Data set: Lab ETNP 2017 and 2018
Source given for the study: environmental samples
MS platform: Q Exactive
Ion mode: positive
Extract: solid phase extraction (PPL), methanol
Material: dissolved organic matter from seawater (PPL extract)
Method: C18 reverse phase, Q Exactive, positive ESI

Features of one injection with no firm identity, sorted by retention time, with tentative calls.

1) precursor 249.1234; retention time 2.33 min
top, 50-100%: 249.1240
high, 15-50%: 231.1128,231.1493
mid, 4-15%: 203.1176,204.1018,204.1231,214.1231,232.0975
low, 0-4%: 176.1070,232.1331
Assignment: Ion formula probably C13H17N2O3+. Estimated probability 0.60.
Fragment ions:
  176.1070: C11H14NO+ loss of C2H3NO2
  203.1176: C12H15N2O+ loss of CH2O2
  204.1018: C12H14NO2+ loss of CH3NO
  231.1128: C13H15N2O2+ loss of H2O
  232.0975: C13H14NO3+ loss of NH3
  249.1240: C13H17N2O3+ (precursor)

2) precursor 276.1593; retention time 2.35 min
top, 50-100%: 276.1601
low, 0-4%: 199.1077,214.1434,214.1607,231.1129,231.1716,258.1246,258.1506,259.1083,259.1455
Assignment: Ion formula probably C16H22NO3+.

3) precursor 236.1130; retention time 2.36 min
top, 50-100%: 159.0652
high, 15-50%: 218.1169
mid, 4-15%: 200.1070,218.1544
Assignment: [M+NH4]+ of C9H14O6, probably triacetin, CC(=O)OCC(COC(C)=O)OC(C)=O. Estimated probability 0.81.
Fragment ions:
  159.0652: C7H11O4+ loss of C2H7NO2
Chance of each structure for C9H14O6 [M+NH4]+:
  0.81 triacetin, CC(=O)OCC(COC(C)=O)OC(C)=O
  0.04 1,1-diacetyloxypropan-2-yl acetate, CC(=O)OC(C)C(OC(C)=O)OC(C)=O
  0.15 something else

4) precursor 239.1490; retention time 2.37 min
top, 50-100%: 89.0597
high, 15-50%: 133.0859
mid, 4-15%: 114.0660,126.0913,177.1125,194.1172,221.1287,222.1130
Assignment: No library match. No confident formula. Low-mass fragments fit 133.0859 C6H13O3+, 126.0913 C7H12NO+, 114.0660 C4H8N3O+, 89.0597 C4H9O2+.

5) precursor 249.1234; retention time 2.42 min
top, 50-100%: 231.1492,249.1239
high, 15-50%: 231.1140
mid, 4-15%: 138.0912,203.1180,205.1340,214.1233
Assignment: Ion formula probably C13H17N2O3+.

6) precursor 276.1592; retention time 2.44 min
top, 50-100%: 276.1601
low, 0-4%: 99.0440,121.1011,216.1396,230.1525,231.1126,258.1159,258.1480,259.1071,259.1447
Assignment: Ion formula probably C16H22NO3+. Estimated probability 0.76.
Fragment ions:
  99.0440: C5H7O2+ loss of C11H15NO
  121.1011: C9H13+ loss of C7H9NO3
  258.1480: C16H20NO2+ loss of H2O
  276.1601: C16H22NO3+ (precursor)
Chance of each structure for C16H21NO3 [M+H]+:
  0.37 Annotine, CC12CC34C5CCCN3CC=CC4(O)C1CC5OC2=O
  0.63 something else

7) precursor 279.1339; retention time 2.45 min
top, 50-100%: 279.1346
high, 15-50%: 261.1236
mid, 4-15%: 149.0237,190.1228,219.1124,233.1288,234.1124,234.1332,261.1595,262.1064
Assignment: Ion formula probably C14H19N2O4+. Estimated probability 0.90.
Fragment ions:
  149.0237: C8H5O3+ loss of C6H14N2O
  190.1228: C12H16NO+ loss of C2H3NO3
  219.1124: C12H15N2O2+ loss of C2H4O2
  233.1288: C13H17N2O2+ loss of CH2O2
  234.1124: C13H16NO3+ loss of CH3NO
  261.1236: C14H17N2O3+ loss of H2O
  279.1346: C14H19N2O4+ (precursor)

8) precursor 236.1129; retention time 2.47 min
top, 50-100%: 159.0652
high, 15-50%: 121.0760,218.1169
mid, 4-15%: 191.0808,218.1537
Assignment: [M+NH4]+ of C9H14O6, probably triacetin, CC(=O)OCC(COC(C)=O)OC(C)=O. Estimated probability 0.78.
Fragment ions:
  159.0652: C7H11O4+ loss of C2H7NO2
Chance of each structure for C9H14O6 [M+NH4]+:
  0.78 triacetin, CC(=O)OCC(COC(C)=O)OC(C)=O
  0.04 1,1-diacetyloxypropan-2-yl acetate, CC(=O)OC(C)C(OC(C)=O)OC(C)=O
  0.18 something else

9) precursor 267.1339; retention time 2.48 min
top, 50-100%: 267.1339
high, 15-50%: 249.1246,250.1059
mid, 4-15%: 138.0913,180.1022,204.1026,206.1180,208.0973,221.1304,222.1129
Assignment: Ion formula C13H19N2O4+; adduct and structure open. Estimated probability 0.99.
Fragment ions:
  138.0913: C8H12NO+ loss of C5H7NO3
  180.1022: C10H14NO2+ loss of C3H5NO2
  204.1026: C12H14NO2+ loss of CH5NO2
  206.1180: C12H16NO2+ loss of CH3NO2
  208.0973: C11H14NO3+ loss of C2H5NO
  222.1129: C12H16NO3+ loss of CH3NO
  267.1339: C13H19N2O4+ (precursor)

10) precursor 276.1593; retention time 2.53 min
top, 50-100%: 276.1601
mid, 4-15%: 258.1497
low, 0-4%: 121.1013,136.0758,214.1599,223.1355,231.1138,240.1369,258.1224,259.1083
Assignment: C16H22NO3+; most likely C16H21NO3 as [M+H]+. No structure assigned.

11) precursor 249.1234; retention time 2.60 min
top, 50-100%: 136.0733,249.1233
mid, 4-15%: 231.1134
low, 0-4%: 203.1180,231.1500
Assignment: Ion formula probably C13H17N2O3+.

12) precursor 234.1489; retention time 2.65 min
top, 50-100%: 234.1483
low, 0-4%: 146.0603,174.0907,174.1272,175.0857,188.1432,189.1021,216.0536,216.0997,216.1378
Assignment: Ion formula probably C14H20NO2+.

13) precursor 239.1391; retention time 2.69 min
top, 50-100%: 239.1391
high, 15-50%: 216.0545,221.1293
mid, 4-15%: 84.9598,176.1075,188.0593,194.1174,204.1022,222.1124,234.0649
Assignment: Ion formula C12H19N2O3+; adduct and structure open. Estimated probability 1.00.
Fragment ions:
  176.1075: C11H14NO+ loss of CH5NO2
  194.1174: C11H16NO2+ loss of CH3NO
  204.1022: C12H14NO2+ loss of H2O + NH3
  221.1293: C12H17N2O2+ loss of H2O
  222.1124: C12H16NO3+ loss of NH3
  239.1391: C12H19N2O3+ (precursor)

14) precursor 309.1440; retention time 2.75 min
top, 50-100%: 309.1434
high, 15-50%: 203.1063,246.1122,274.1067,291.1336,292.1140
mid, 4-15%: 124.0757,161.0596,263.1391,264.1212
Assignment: C15H21N2O5+; most likely C15H20N2O5 as [M+H]+. No structure assigned. Estimated probability 0.70.
Fragment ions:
  124.0757: C7H10NO+ loss of C8H11NO4
  161.0596: C10H9O2+ loss of C5H12N2O3
  203.1063: C13H15O2+ loss of C2H6N2O3
  246.1122: C14H16NO3+ loss of CH5NO2
  263.1391: C14H19N2O3+ loss of CH2O2
  274.1067: C15H16NO4+ loss of H2O + NH3
  291.1336: C15H19N2O4+ loss of H2O
  309.1434: C15H21N2O5+ (precursor)

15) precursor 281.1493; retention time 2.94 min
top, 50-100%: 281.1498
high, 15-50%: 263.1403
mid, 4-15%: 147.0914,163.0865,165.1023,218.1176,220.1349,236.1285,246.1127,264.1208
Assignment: Ion formula probably C14H21N2O4+. Estimated probability 0.88.
Fragment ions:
  147.0914: C9H11N2+ loss of C5H10O4
  163.0865: C9H11N2O+ loss of C5H10O3
  165.1023: C9H13N2O+ loss of C5H8O3
  218.1176: C13H16NO2+ loss of CH5NO2
  236.1285: C13H18NO3+ loss of CH3NO
  246.1127: C14H16NO3+ loss of H2O + NH3
  281.1498: C14H21N2O4+ (precursor)

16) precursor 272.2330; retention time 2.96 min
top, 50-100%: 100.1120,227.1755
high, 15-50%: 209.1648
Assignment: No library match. Ranked ion formulas (unconfirmed): C14H30N3O2+ 0.69. Top candidate: [M+H]+ of C14H29N3O2. Assuming C14H30N3O2+: fragment formulas: 227.1755 C12H23N2O2+, 209.1648 C12H21N2O+, 100.1120 C6H14N+. Losses from the precursor: C2H7N to 227.1755.

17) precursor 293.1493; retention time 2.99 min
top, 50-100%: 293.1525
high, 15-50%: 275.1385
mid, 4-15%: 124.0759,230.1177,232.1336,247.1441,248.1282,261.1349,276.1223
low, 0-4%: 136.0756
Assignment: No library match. No confident formula. Losses from the precursor: NH3 to 276.1223, H2O to 275.1385, CH3NO to 248.1282, CH2O2 to 247.1441. Low-mass fragments fit 136.0756 C8H10NO+, 124.0759 C7H10NO+.

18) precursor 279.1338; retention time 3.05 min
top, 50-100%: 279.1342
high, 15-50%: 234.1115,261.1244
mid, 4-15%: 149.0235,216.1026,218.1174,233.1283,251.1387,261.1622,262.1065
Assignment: Ion formula probably C14H19N2O4+. Estimated probability 0.90.
Fragment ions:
  149.0235: C8H5O3+ loss of C6H14N2O
  216.1026: C13H14NO2+ loss of CH5NO2
  218.1174: C13H16NO2+ loss of CH3NO2
  233.1283: C13H17N2O2+ loss of CH2O2
  251.1387: C13H19N2O3+ loss of CO
  261.1244: C14H17N2O3+ loss of H2O
  262.1065: C14H16NO4+ loss of NH3
  279.1342: C14H19N2O4+ (precursor)

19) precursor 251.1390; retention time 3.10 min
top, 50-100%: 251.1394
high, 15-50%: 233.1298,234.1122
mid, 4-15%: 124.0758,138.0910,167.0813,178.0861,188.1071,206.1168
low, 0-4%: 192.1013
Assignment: C13H19N2O3+; most likely C13H18N2O3 as [M+H]+. No structure assigned. Estimated probability 0.71.
Fragment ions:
  124.0758: C7H10NO+ loss of C6H9NO2
  138.0910: C8H12NO+ loss of C5H7NO2
  167.0813: C8H11N2O2+ loss of C5H8O
  178.0861: C10H12NO2+ loss of C3H7NO
  188.1071: C12H14NO+ loss of CH5NO2
  192.1013: C11H14NO2+ loss of C2H5NO
  206.1168: C12H16NO2+ loss of CH3NO
  234.1122: C13H16NO3+ loss of NH3
  251.1394: C13H19N2O3+ (precursor)

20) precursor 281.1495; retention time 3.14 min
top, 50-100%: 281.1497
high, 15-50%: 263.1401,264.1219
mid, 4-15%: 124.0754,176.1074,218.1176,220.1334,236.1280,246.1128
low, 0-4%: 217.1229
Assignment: Ion formula probably C14H21N2O4+. Estimated probability 0.89.
Fragment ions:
  124.0754: C7H10NO+ loss of C7H11NO3
  176.1074: C11H14NO+ loss of C3H7NO3
  218.1176: C13H16NO2+ loss of CH5NO2
  220.1334: C13H18NO2+ loss of CH3NO2
  236.1280: C13H18NO3+ loss of CH3NO
  246.1128: C14H16NO3+ loss of H2O + NH3
  263.1401: C14H19N2O3+ loss of H2O
  281.1497: C14H21N2O4+ (precursor)

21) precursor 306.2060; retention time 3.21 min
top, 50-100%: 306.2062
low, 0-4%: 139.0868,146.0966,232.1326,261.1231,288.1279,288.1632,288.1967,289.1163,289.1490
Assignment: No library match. No confident formula. Low-mass fragments fit 146.0966 C10H12N+.

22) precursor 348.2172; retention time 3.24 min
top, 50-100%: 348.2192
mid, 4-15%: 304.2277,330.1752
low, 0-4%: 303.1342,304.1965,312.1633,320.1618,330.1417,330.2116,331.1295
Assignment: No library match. No confident formula. Losses from the precursor: CO2 to 304.2277.

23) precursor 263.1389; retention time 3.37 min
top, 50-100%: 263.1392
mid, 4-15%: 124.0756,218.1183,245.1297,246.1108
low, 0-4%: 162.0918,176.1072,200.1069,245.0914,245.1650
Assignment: Ion formula C14H19N2O3+; adduct and structure open. Estimated probability 0.99.
Fragment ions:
  124.0756: C7H10NO+ loss of C7H9NO2
  162.0918: C10H12NO+ loss of C4H7NO2
  176.1072: C11H14NO+ loss of C3H5NO2
  200.1069: C13H14NO+ loss of CH5NO2
  218.1183: C13H16NO2+ loss of CH3NO
  263.1392: C14H19N2O3+ (precursor)

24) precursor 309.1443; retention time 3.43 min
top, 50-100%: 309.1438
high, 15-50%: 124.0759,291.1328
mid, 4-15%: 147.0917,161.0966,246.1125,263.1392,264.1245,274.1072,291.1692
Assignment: Ion formula C15H21N2O5+; adduct and structure open. Estimated probability 0.99.
Fragment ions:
  124.0759: C7H10NO+ loss of C8H11NO4
  147.0917: C9H11N2+ loss of C6H10O5
  161.0966: C11H13O+ loss of C4H8N2O4
  246.1125: C14H16NO3+ loss of CH5NO2
  263.1392: C14H19N2O3+ loss of CH2O2
  274.1072: C15H16NO4+ loss of H2O + NH3
  309.1438: C15H21N2O5+ (precursor)

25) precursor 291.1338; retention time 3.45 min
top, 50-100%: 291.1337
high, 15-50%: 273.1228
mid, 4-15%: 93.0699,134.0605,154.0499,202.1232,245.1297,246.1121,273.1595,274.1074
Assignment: Ion formula probably C15H19N2O4+. Estimated probability 0.88.
Fragment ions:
  93.0699: C7H9+ loss of C8H10N2O4
  134.0605: C8H8NO+ loss of C7H11NO3
  154.0499: C7H8NO3+ loss of C8H11NO
  202.1232: C13H16NO+ loss of C2H3NO3
  246.1121: C14H16NO3+ loss of CH3NO
  273.1228: C15H17N2O3+ loss of H2O
  274.1074: C15H16NO4+ loss of NH3
  291.1337: C15H19N2O4+ (precursor)
Chance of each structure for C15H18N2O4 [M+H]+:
  0.07 3-[7-(2,5-dioxopyrrol-3-yl)heptyl]pyrrole-2,5-dione, O=C1C=C(CCCCCCCC2=CC(=O)NC2=O)C(=O)N1
  0.04 CCC1=C(C)C(=CC2(O)NC(=O)C(C)=C2C2CO2)NC1=O (in silico)
  0.03 CC1=C(CCCCCC2=C(C)C(=O)NC2=O)C(=O)NC1=O (in silico)
  0.86 something else

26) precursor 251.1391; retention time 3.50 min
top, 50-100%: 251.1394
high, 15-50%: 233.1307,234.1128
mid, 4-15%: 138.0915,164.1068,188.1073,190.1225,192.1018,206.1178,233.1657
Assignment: C13H19N2O3+; most likely C13H18N2O3 as [M+H]+. No structure assigned. Estimated probability 0.71.
Fragment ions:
  138.0915: C8H12NO+ loss of C5H7NO2
  164.1068: C10H14NO+ loss of C3H5NO2
  188.1073: C12H14NO+ loss of CH5NO2
  190.1225: C12H16NO+ loss of CH3NO2
  192.1018: C11H14NO2+ loss of C2H5NO
  206.1178: C12H16NO2+ loss of CH3NO
  234.1128: C13H16NO3+ loss of NH3
  251.1394: C13H19N2O3+ (precursor)

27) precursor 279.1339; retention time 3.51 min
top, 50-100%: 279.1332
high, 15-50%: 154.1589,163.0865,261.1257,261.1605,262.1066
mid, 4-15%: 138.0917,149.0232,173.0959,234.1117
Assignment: Ion formula C14H19N2O4+; adduct and structure open. Estimated probability 0.91.
Fragment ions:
  138.0917: C8H12NO+ loss of C6H7NO3
  149.0232: C8H5O3+ loss of C6H14N2O
  163.0865: C9H11N2O+ loss of C5H8O3
  173.0959: C12H13O+ loss of C2H6N2O3
  234.1117: C13H16NO3+ loss of CH3NO
  262.1066: C14H16NO4+ loss of NH3
  279.1332: C14H19N2O4+ (precursor)

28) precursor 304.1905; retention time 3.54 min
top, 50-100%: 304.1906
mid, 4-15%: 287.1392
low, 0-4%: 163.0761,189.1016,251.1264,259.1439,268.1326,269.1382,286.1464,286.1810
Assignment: Ion formula probably C18H26NO3+. This ion alone may not settle the call.

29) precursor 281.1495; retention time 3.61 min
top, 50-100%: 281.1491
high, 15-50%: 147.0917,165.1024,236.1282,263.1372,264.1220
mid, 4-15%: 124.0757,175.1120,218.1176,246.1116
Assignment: Ion formula probably C14H21N2O4+. Estimated probability 0.88.
Fragment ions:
  124.0757: C7H10NO+ loss of C7H11NO3
  147.0917: C9H11N2+ loss of C5H10O4
  165.1024: C9H13N2O+ loss of C5H8O3
  175.1120: C12H15O+ loss of C2H6N2O3
  218.1176: C13H16NO2+ loss of CH5NO2
  236.1282: C13H18NO3+ loss of CH3NO
  246.1116: C14H16NO3+ loss of H2O + NH3
  281.1491: C14H21N2O4+ (precursor)

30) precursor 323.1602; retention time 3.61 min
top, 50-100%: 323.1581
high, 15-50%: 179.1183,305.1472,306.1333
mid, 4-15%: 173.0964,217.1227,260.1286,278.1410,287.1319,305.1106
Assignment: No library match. No confident formula. Losses from the precursor: NH3 to 306.1333.

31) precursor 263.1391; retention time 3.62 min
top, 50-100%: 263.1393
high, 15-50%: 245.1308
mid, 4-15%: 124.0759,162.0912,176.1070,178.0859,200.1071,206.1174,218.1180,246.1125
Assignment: Ion formula C14H19N2O3+; adduct and structure open. Estimated probability 0.99.
Fragment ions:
  124.0759: C7H10NO+ loss of C7H9NO2
  162.0912: C10H12NO+ loss of C4H7NO2
  176.1070: C11H14NO+ loss of C3H5NO2
  178.0859: C10H12NO2+ loss of C4H7NO
  200.1071: C13H14NO+ loss of CH5NO2
  206.1174: C12H16NO2+ loss of C2H3NO
  218.1180: C13H16NO2+ loss of CH3NO
  246.1125: C14H16NO3+ loss of NH3
  263.1393: C14H19N2O3+ (precursor)

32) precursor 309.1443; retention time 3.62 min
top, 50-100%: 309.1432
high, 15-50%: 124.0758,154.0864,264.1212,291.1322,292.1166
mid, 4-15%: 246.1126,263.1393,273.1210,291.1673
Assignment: Ion formula C15H21N2O5+; adduct and structure open. Estimated probability 0.98.
Fragment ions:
  124.0758: C7H10NO+ loss of C8H11NO4
  154.0864: C8H12NO2+ loss of C7H9NO3
  246.1126: C14H16NO3+ loss of CH5NO2
  263.1393: C14H19N2O3+ loss of CH2O2
  309.1432: C15H21N2O5+ (precursor)

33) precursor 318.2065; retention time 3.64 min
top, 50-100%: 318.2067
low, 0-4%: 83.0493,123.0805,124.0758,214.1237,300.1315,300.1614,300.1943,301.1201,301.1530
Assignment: Ion formula probably C19H28NO3+.

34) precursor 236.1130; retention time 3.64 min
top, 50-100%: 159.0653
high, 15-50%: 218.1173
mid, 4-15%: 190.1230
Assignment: [M+NH4]+ of C9H14O6, probably triacetin, CC(=O)OCC(COC(C)=O)OC(C)=O. Estimated probability 0.81.
Fragment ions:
  159.0653: C7H11O4+ loss of C2H7NO2
Chance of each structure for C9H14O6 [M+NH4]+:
  0.81 triacetin, CC(=O)OCC(COC(C)=O)OC(C)=O
  0.04 1,1-diacetyloxypropan-2-yl acetate, CC(=O)OC(C)C(OC(C)=O)OC(C)=O
  0.15 something else
